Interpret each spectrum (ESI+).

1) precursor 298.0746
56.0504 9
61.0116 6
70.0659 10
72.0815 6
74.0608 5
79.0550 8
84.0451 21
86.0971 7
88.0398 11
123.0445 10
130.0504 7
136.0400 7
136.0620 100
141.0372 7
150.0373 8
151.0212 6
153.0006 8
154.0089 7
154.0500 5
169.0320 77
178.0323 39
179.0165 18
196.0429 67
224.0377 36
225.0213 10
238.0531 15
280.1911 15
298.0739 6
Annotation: Composition C13H16NO5S+; not identified further. (p = 0.94). Energy setting: 27.5.
Peak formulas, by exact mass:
m/z 56.0504 C3H6N+
m/z 61.0116 C2H5S+
m/z 70.0659 C4H8N+
m/z 72.0815 C4H10N+
m/z 74.0608 C3H8NO+
m/z 79.0550 C6H7+
m/z 84.0451 C4H6NO+
m/z 86.0971 C5H12N+
m/z 88.0398 C3H6NO2+
m/z 123.0445 C7H7O2+
m/z 130.0504 C5H8NO3+
m/z 136.0400 C7H6NO2+
m/z 141.0372 C7H9OS+
m/z 150.0373 C8H8NS+
m/z 151.0212 C8H7OS+
m/z 153.0006 C7H5O2S+
m/z 154.0500 C7H8NO3+
m/z 169.0320 C8H9O2S+
m/z 178.0323 C9H8NOS+
m/z 179.0165 C9H7O2S+
m/z 196.0429 C9H10NO2S+
m/z 224.0377 C10H10NO3S+
m/z 225.0213 C10H9O4S+
m/z 238.0531 C11H12NO3S+
m/z 298.0739 precursor

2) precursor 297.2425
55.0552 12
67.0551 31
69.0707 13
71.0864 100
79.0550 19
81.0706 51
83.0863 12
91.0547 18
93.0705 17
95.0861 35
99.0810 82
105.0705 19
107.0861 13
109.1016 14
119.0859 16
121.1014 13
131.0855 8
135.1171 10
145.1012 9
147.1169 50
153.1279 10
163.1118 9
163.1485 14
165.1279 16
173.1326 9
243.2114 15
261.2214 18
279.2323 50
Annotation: A weak lead: FA 18:2;O, C18H32O3, [M+H]+. (p = 0.59). Energy setting: 27.5.
Peak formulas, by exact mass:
m/z 55.0552 C4H7+
m/z 67.0551 C5H7+
m/z 69.0707 C5H9+
m/z 71.0864 C5H11+
m/z 79.0550 C6H7+
m/z 81.0706 C6H9+
m/z 83.0863 C6H11+
m/z 91.0547 C7H7+
m/z 93.0705 C7H9+
m/z 95.0861 C7H11+
m/z 99.0810 C6H11O+
m/z 105.0705 C8H9+
m/z 107.0861 C8H11+
m/z 109.1016 C8H13+
m/z 119.0859 C9H11+
m/z 121.1014 C9H13+
m/z 131.0855 C10H11+
m/z 135.1171 C10H15+
m/z 145.1012 C11H13+
m/z 147.1169 C11H15+
m/z 153.1279 C10H17O+
m/z 163.1118 C11H15O+
m/z 163.1485 C12H19+
m/z 165.1279 C11H17O+
m/z 243.2114 C18H27+
m/z 261.2214 C18H29O+
m/z 279.2323 C18H31O2+

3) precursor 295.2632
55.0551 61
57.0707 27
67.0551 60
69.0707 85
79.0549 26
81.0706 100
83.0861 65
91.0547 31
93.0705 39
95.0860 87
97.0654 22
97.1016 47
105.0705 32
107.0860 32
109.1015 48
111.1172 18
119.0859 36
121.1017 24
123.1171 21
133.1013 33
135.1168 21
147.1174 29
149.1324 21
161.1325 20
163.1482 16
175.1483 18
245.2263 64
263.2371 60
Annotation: A weak lead: FA 18:1;O methyl ester, C19H36O3, [M+H-H2O]+. (p = 0.66). Energy setting: 27.5.
Peak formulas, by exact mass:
m/z 55.0551 C4H7+
m/z 57.0707 C4H9+
m/z 67.0551 C5H7+
m/z 69.0707 C5H9+
m/z 79.0549 C6H7+
m/z 81.0706 C6H9+
m/z 83.0861 C6H11+
m/z 91.0547 C7H7+
m/z 93.0705 C7H9+
m/z 95.0860 C7H11+
m/z 97.0654 C6H9O+
m/z 97.1016 C7H13+
m/z 105.0705 C8H9+
m/z 107.0860 C8H11+
m/z 109.1015 C8H13+
m/z 111.1172 C8H15+
m/z 119.0859 C9H11+
m/z 121.1017 C9H13+
m/z 123.1171 C9H15+
m/z 133.1013 C10H13+
m/z 135.1168 C10H15+
m/z 147.1174 C11H15+
m/z 149.1324 C11H17+
m/z 161.1325 C12H17+
m/z 163.1482 C12H19+
m/z 245.2263 C18H29+
m/z 263.2371 C18H31O+

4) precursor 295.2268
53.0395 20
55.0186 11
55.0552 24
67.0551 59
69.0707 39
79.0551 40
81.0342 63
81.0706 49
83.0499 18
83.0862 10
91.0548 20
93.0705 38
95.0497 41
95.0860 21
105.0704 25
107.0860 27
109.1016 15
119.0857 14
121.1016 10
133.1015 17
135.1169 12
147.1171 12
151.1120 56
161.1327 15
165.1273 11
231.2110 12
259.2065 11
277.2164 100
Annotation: A weak lead: FA 18:3;O, C18H30O3, [M+H]+. (p = 0.55). Energy setting: 27.5.
Peak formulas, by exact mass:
m/z 53.0395 C4H5+
m/z 55.0186 C3H3O+
m/z 55.0552 C4H7+
m/z 67.0551 C5H7+
m/z 69.0707 C5H9+
m/z 79.0551 C6H7+
m/z 81.0342 C5H5O+
m/z 81.0706 C6H9+
m/z 83.0499 C5H7O+
m/z 83.0862 C6H11+
m/z 91.0548 C7H7+
m/z 93.0705 C7H9+
m/z 95.0497 C6H7O+
m/z 95.0860 C7H11+
m/z 105.0704 C8H9+
m/z 107.0860 C8H11+
m/z 109.1016 C8H13+
m/z 119.0857 C9H11+
m/z 121.1016 C9H13+
m/z 133.1015 C10H13+
m/z 135.1169 C10H15+
m/z 147.1171 C11H15+
m/z 151.1120 C10H15O+
m/z 161.1327 C12H17+
m/z 165.1273 C11H17O+
m/z 231.2110 C17H27+
m/z 259.2065 C18H27O+
m/z 277.2164 C18H29O2+

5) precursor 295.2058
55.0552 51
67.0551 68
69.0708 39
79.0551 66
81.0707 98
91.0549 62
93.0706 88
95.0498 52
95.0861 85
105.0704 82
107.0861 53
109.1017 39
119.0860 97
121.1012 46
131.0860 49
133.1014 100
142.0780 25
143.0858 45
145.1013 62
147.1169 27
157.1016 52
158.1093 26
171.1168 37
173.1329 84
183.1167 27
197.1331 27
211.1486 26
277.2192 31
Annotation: Small ions: 173.1329 C13H17+, 157.1016 C12H13+, 147.1169 C11H15+, 145.1013 C11H13+, 143.0858 C11H11+, 133.1014 C10H13+, 131.0860 C10H11+, 121.1012 C9H13+, 119.0860 C9H11+, 109.1017 C8H13+, 107.0861 C8H11+, 105.0704 C8H9+, 95.0861 C7H11+, 95.0498 C6H7O+, 93.0706 C7H9+, 91.0549 C7H7+. Energy setting: 27.5.

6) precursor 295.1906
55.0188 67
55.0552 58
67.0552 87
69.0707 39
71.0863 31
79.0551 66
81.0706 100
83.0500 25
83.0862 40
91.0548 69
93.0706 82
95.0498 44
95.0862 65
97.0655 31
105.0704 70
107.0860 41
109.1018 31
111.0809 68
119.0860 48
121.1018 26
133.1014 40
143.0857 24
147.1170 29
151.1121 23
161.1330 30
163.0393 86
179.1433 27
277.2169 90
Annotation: Likely formula C17H26O4 ([M+H]+, ion C17H27O4+). (p = 0.84). Energy setting: 27.5.
Peak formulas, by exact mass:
m/z 55.0188 C3H3O+
m/z 55.0552 C4H7+
m/z 67.0552 C5H7+
m/z 69.0707 C5H9+
m/z 71.0863 C5H11+
m/z 79.0551 C6H7+
m/z 81.0706 C6H9+
m/z 83.0500 C5H7O+
m/z 83.0862 C6H11+
m/z 91.0548 C7H7+
m/z 93.0706 C7H9+
m/z 95.0498 C6H7O+
m/z 95.0862 C7H11+
m/z 97.0655 C6H9O+
m/z 105.0704 C8H9+
m/z 107.0860 C8H11+
m/z 109.1018 C8H13+
m/z 111.0809 C7H11O+
m/z 119.0860 C9H11+
m/z 121.1018 C9H13+
m/z 133.1014 C10H13+
m/z 143.0857 C11H11+
m/z 147.1170 C11H15+
m/z 151.1121 C10H15O+
m/z 161.1330 C12H17+
m/z 179.1433 C12H19O+

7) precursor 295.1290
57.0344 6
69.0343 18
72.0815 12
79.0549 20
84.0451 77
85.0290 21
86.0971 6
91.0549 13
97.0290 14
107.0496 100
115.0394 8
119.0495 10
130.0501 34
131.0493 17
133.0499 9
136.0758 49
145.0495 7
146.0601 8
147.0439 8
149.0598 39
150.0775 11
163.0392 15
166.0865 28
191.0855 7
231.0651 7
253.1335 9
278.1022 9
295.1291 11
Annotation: [M+H]+ of C14H18N2O5; best candidate, uncertain: NC(CCC(=O)NC(CC(=O)O)c1ccccc1)C(=O)O. (p = 0.59). Energy setting: 27.5.
Structure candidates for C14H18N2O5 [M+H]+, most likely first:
0.59 NC(CCC(=O)NC(CC(=O)O)c1ccccc1)C(=O)O
0.08 Glutamylphenylalanine, NC(CCC(=O)NC(Cc1ccccc1)C(=O)O)C(=O)O
0.33 something else
Peak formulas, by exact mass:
m/z 57.0344 C3H5O+
m/z 69.0343 C4H5O+
m/z 72.0815 C4H10N+
m/z 79.0549 C6H7+
m/z 84.0451 C4H6NO+
m/z 85.0290 C4H5O2+
m/z 86.0971 C5H12N+
m/z 91.0549 C7H7+
m/z 97.0290 C5H5O2+
m/z 107.0496 C7H7O+
m/z 115.0394 C5H7O3+
m/z 119.0495 C8H7O+
m/z 130.0501 C5H8NO3+
m/z 131.0493 C9H7O+
m/z 133.0499 C5H9O4+
m/z 136.0758 C8H10NO+
m/z 145.0495 C6H9O4+
m/z 146.0601 C9H8NO+
m/z 147.0439 C9H7O2+
m/z 149.0598 C9H9O2+
m/z 150.0775 C5H12NO4+
m/z 163.0392 C9H7O3+
m/z 166.0865 C9H12NO2+
m/z 231.0651 C13H11O4+
m/z 278.1022 C14H16NO5+
m/z 295.1291 precursor

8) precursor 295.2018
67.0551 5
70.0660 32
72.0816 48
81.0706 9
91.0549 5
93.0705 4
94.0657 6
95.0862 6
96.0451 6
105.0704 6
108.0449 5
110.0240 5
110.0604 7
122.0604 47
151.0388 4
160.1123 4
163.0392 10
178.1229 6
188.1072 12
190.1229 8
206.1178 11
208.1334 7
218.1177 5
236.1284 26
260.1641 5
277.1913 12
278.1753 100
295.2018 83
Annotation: Likely formula C16H26N2O3 ([M+H]+, ion C16H27N2O3+). (p = 0.79). Energy setting: 27.5.
Peak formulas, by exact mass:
m/z 67.0551 C5H7+
m/z 70.0660 C4H8N+
m/z 72.0816 C4H10N+
m/z 81.0706 C6H9+
m/z 91.0549 C7H7+
m/z 93.0705 C7H9+
m/z 94.0657 C6H8N+
m/z 95.0862 C7H11+
m/z 96.0451 C5H6NO+
m/z 105.0704 C8H9+
m/z 108.0449 C6H6NO+
m/z 110.0240 C5H4NO2+
m/z 110.0604 C6H8NO+
m/z 122.0604 C7H8NO+
m/z 151.0388 C8H7O3+
m/z 160.1123 C11H14N+
m/z 178.1229 C11H16NO+
m/z 190.1229 C12H16NO+
m/z 206.1178 C12H16NO2+
m/z 208.1334 C12H18NO2+
m/z 218.1177 C13H16NO2+
m/z 236.1284 C13H18NO3+
m/z 277.1913 C16H25N2O2+
m/z 278.1753 C16H24NO3+
m/z 295.2018 precursor

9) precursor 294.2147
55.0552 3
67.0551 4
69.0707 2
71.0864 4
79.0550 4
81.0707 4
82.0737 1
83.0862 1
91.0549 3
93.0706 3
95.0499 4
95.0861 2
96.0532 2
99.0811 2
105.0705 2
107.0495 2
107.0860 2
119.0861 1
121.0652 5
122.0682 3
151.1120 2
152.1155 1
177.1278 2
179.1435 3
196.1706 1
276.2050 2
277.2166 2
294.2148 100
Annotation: Mass differences fit H2O to 276.2050. Small ions: 99.0811 C6H11O+, 95.0861 C7H11+, 93.0706 C7H9+, 91.0549 C7H7+, 83.0862 C6H11+. Energy setting: 27.5.

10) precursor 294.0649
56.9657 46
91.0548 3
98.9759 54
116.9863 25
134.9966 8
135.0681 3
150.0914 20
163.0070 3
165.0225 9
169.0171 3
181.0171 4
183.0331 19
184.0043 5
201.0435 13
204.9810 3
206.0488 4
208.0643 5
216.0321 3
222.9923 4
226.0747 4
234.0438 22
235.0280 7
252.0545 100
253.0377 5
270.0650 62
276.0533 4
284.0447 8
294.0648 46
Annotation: Mass differences fit C2H2O to 252.0545, C2H4O2 to 234.0438. Small ions: 150.0914 C9H12NO+. Energy setting: 27.5.

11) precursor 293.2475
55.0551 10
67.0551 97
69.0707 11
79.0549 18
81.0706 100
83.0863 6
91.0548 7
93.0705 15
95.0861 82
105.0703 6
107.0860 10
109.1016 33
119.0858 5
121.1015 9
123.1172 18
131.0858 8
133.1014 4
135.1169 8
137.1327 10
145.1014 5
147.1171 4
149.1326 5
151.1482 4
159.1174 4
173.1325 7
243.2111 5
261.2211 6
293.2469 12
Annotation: A weak lead: FA 18:3 methyl ester, C19H32O2, [M+H]+. (p = 0.59). Energy setting: 27.5.
Peak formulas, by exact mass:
m/z 55.0551 C4H7+
m/z 67.0551 C5H7+
m/z 69.0707 C5H9+
m/z 79.0549 C6H7+
m/z 81.0706 C6H9+
m/z 83.0863 C6H11+
m/z 91.0548 C7H7+
m/z 93.0705 C7H9+
m/z 95.0861 C7H11+
m/z 105.0703 C8H9+
m/z 107.0860 C8H11+
m/z 109.1016 C8H13+
m/z 119.0858 C9H11+
m/z 121.1015 C9H13+
m/z 123.1172 C9H15+
m/z 131.0858 C10H11+
m/z 133.1014 C10H13+
m/z 135.1169 C10H15+
m/z 137.1327 C10H17+
m/z 145.1014 C11H13+
m/z 149.1326 C11H17+
m/z 159.1174 C12H15+
m/z 243.2111 C18H27+
m/z 261.2211 C18H29O+
m/z 293.2469 precursor

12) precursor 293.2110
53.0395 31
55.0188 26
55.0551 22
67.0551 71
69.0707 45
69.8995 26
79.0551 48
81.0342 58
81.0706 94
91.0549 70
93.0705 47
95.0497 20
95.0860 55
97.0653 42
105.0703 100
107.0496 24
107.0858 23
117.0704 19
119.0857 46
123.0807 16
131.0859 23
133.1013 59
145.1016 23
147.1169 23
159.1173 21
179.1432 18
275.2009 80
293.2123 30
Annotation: Likely formula C18H28O3 ([M+H]+, ion C18H29O3+). Class: Fatty Acyls. (p = 0.79). Energy setting: 27.5.
Peak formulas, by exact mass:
m/z 53.0395 C4H5+
m/z 55.0188 C3H3O+
m/z 55.0551 C4H7+
m/z 67.0551 C5H7+
m/z 69.0707 C5H9+
m/z 79.0551 C6H7+
m/z 81.0342 C5H5O+
m/z 81.0706 C6H9+
m/z 91.0549 C7H7+
m/z 93.0705 C7H9+
m/z 95.0497 C6H7O+
m/z 95.0860 C7H11+
m/z 97.0653 C6H9O+
m/z 105.0703 C8H9+
m/z 107.0496 C7H7O+
m/z 107.0858 C8H11+
m/z 117.0704 C9H9+
m/z 119.0857 C9H11+
m/z 123.0807 C8H11O+
m/z 131.0859 C10H11+
m/z 133.1013 C10H13+
m/z 145.1016 C11H13+
m/z 147.1169 C11H15+
m/z 159.1173 C12H15+
m/z 179.1432 C12H19O+
m/z 275.2009 C18H27O2+
m/z 293.2123 precursor

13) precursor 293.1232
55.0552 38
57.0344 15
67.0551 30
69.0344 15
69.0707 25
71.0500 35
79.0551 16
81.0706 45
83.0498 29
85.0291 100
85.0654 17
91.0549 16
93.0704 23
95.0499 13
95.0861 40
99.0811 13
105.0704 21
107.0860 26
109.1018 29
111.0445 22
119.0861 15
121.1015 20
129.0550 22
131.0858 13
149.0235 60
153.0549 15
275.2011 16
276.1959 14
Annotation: Best ion formula, uncertain: C12H21O8+. (p = 0.76). Energy setting: 27.5.
Peak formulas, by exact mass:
m/z 55.0552 C4H7+
m/z 57.0344 C3H5O+
m/z 67.0551 C5H7+
m/z 69.0344 C4H5O+
m/z 69.0707 C5H9+
m/z 71.0500 C4H7O+
m/z 79.0551 C6H7+
m/z 81.0706 C6H9+
m/z 83.0498 C5H7O+
m/z 85.0291 C4H5O2+
m/z 85.0654 C5H9O+
m/z 91.0549 C7H7+
m/z 93.0704 C7H9+
m/z 95.0499 C6H7O+
m/z 95.0861 C7H11+
m/z 99.0811 C6H11O+
m/z 105.0704 C8H9+
m/z 107.0860 C8H11+
m/z 109.1018 C8H13+
m/z 111.0445 C6H7O2+
m/z 119.0861 C9H11+
m/z 121.1015 C9H13+
m/z 129.0550 C6H9O3+
m/z 131.0858 C10H11+
m/z 149.0235 C8H5O3+
m/z 153.0549 C8H9O3+

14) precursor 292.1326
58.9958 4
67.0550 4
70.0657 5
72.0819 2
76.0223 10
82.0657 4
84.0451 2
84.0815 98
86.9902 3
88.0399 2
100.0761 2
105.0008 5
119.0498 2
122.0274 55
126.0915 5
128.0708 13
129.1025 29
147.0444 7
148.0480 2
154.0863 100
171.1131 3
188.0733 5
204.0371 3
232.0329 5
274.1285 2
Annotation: Best ion formula, uncertain: C11H22N3O4S+. Class: Carboxylic acids and derivatives. (p = 0.65). Energy setting: 27.5.
Peak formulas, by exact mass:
m/z 58.9958 C2H3S+
m/z 70.0657 C4H8N+
m/z 76.0223 C2H6NS+
m/z 84.0815 C5H10N+
m/z 105.0008 C3H5O2S+
m/z 122.0274 C3H8NO2S+
m/z 126.0915 C7H12NO+
m/z 128.0708 C6H10NO2+
m/z 129.1025 C6H13N2O+
m/z 147.0444 C9H7O2+
m/z 154.0863 C8H12NO2+

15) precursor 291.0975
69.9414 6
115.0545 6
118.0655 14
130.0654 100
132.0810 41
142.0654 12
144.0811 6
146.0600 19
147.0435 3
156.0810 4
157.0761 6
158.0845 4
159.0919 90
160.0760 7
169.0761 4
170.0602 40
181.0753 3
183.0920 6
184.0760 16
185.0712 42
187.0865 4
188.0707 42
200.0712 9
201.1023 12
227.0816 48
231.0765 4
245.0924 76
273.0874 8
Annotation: [M+H]+ of C14H14N2O5; best candidate, uncertain: Malonyltryptophan, O=C(O)CC(=O)NC(Cc1c[nH]c2ccccc12)C(=O)O. Class: Carboxylic acids and derivatives. (p = 0.68). Energy setting: 27.5.
Structure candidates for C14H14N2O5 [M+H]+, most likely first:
0.68 Malonyltryptophan, O=C(O)CC(=O)NC(Cc1c[nH]c2ccccc12)C(=O)O
0.32 something else
Peak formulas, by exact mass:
m/z 115.0545 C9H7+
m/z 118.0655 C8H8N+
m/z 130.0654 C9H8N+
m/z 132.0810 C9H10N+
m/z 142.0654 C10H8N+
m/z 144.0811 C10H10N+
m/z 146.0600 C9H8NO+
m/z 157.0761 C10H9N2+
m/z 159.0919 C10H11N2+
m/z 160.0760 C10H10NO+
m/z 170.0602 C11H8NO+
m/z 183.0920 C12H11N2+
m/z 184.0760 C12H10NO+
m/z 185.0712 C11H9N2O+
m/z 187.0865 C11H11N2O+
m/z 188.0707 C11H10NO2+
m/z 200.0712 C12H10NO2+
m/z 201.1023 C12H13N2O+
m/z 227.0816 C13H11N2O2+
m/z 245.0924 C13H13N2O3+
m/z 273.0874 C14H13N2O4+

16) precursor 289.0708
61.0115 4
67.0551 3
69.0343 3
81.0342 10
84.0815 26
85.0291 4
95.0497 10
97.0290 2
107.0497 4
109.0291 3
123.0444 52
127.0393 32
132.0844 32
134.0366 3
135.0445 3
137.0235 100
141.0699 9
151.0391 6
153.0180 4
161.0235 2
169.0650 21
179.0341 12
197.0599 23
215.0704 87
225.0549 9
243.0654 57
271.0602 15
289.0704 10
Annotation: Mass differences fit H2O to 271.0602, CH2O2 to 243.0654, C2H2O3 to 215.0704. Small ions: 151.0391 C8H7O3+, 141.0699 C11H9+, 137.0235 C7H5O3+, 127.0393 C6H7O3+, 123.0444 C7H7O2+, 95.0497 C6H7O+. Energy setting: 27.5.

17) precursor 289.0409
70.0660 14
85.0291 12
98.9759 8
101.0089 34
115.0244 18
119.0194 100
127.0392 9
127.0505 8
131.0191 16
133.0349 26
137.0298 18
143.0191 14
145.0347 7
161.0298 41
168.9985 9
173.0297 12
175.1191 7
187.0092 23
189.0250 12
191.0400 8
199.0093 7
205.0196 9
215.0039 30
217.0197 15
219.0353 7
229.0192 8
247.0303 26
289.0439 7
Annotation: Mass differences fit C2H2O to 247.0303. Small ions: 85.0291 C4H5O2+. Energy setting: 27.5.

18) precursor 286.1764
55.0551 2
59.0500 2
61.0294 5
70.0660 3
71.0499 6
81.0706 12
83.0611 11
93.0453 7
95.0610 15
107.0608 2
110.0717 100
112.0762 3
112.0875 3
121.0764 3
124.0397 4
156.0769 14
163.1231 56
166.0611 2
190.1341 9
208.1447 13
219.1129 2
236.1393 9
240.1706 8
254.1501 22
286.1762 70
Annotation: Likely formula C13H23N3O4 ([M+H]+, ion C13H24N3O4+). (p = 0.80). Energy setting: 27.5.
Peak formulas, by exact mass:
m/z 61.0294 C2H5O2+
m/z 71.0499 C4H7O+
m/z 81.0706 C6H9+
m/z 83.0611 C4H7N2+
m/z 93.0453 C5H5N2+
m/z 95.0610 C5H7N2+
m/z 110.0717 C5H8N3+
m/z 156.0769 C6H10N3O2+
m/z 163.1231 C10H15N2+
m/z 190.1341 C11H16N3+
m/z 208.1447 C11H18N3O+
m/z 236.1393 C12H18N3O2+
m/z 240.1706 C12H22N3O2+
m/z 254.1501 C12H20N3O3+
m/z 286.1762 precursor

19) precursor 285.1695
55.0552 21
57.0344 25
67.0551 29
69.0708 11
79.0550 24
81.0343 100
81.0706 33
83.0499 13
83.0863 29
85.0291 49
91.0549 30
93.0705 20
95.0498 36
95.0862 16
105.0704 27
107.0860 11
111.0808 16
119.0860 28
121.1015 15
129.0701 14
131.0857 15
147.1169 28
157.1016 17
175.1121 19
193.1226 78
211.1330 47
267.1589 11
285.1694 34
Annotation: Likely formula C15H24O5 ([M+H]+, ion C15H25O5+). Class: Fatty Acyls. (p = 0.73). Energy setting: 27.5.
Structure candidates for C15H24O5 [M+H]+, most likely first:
0.11 O=C(CCCCCCCc1ccco1)OCC(O)CO (in silico)
0.10 CCC=CCC1C(=O)CCC1CC(=O)OCC(O)CO
0.79 something else
Peak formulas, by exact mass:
m/z 55.0552 C4H7+
m/z 57.0344 C3H5O+
m/z 67.0551 C5H7+
m/z 69.0708 C5H9+
m/z 79.0550 C6H7+
m/z 81.0343 C5H5O+
m/z 81.0706 C6H9+
m/z 83.0499 C5H7O+
m/z 83.0863 C6H11+
m/z 85.0291 C4H5O2+
m/z 91.0549 C7H7+
m/z 93.0705 C7H9+
m/z 95.0498 C6H7O+
m/z 95.0862 C7H11+
m/z 105.0704 C8H9+
m/z 107.0860 C8H11+
m/z 111.0808 C7H11O+
m/z 119.0860 C9H11+
m/z 121.1015 C9H13+
m/z 129.0701 C10H9+
m/z 131.0857 C10H11+
m/z 147.1169 C11H15+
m/z 157.1016 C12H13+
m/z 175.1121 C12H15O+
m/z 193.1226 C12H17O2+
m/z 211.1330 C12H19O3+
m/z 267.1589 C15H23O4+
m/z 285.1694 precursor

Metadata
Organism listed for the study: Pterocarpus macrocarpus
MS platform: Q Exactive
Study: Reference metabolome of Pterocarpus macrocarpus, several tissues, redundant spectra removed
